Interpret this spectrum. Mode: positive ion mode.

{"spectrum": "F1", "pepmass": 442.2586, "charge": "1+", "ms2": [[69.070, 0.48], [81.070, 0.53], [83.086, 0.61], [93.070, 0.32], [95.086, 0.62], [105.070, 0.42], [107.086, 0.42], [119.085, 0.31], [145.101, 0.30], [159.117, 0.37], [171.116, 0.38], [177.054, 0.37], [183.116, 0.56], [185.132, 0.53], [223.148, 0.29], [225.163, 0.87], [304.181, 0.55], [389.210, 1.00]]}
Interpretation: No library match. No confident formula. Small ions: 171.116 C13H15+, 159.117 C12H15+, 145.101 C11H13+, 119.085 C9H11+, 107.086 C8H11+, 105.070 C8H9+, 95.086 C7H11+, 93.070 C7H9+. It comes off at 50.6 min.

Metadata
Organism or sample type: Aspergillus wentii
Instrument: Q Exactive
Study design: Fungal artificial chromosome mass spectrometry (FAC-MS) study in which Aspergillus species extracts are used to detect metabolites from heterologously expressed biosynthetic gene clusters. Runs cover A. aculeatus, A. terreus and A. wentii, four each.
Title: FAC-MS A terreus
Tags: FAC-MS
